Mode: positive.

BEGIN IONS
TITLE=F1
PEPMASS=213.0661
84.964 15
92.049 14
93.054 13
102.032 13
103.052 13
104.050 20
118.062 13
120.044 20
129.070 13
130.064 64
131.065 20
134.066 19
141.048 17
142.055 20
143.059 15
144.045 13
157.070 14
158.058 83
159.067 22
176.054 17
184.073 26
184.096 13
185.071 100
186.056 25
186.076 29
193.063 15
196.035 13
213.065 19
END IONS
Tentatively 2-Amino-3H-phenoxazin-3-one, Nc1cc2nc3ccccc3oc-2cc1=O (C12H8N2O2, [M+H]+). Some main peaks are unassigned, so the spectrum may be mixed. tR 4.5 min.

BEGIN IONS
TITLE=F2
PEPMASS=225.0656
128.049 8 C9H6N+ loss of C4H3NO2
129.044 6 C8H5N2+ loss of C5H4O2
152.049 20 C11H6N+ loss of C2H3NO2
153.047 13
169.840 4
170.061 5 C11H8NO+ loss of C2HNO
171.055 14 C10H7N2O+ loss of C3H2O
179.061 100 C12H7N2+ loss of CH2O2
180.063 24
197.069 4 C12H9N2O+ loss of CO
207.057 20
208.055 8
212.060 6
END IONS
[M+H]+ of C13H8N2O2, probably phenazine-1-carboxylic acid, O=C(O)c1cccc2nc3ccccc3nc12. Class: Diazanaphthalenes. tR 4.6 min.
Structure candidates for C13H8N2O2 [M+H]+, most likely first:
  88% phenazine-1-carboxylic acid, O=C(O)c1cccc2nc3ccccc3nc12
  12% not listed

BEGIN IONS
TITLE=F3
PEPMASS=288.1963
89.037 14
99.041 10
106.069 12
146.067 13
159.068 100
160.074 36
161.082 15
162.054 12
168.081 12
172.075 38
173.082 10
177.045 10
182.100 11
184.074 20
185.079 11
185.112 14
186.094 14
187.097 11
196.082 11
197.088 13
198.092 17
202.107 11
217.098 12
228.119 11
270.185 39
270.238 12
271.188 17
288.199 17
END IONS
Ion formula probably C18H26NO2+. Some main peaks are unassigned, so the spectrum may be mixed. tR 5.3 min.

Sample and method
Study organism: Homo sapiens
MS platform: maXis
Preparation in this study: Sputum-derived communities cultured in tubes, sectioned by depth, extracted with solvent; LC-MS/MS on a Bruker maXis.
Sample metadata: material: sputum culture section
Study: 3D WinCF Tubes
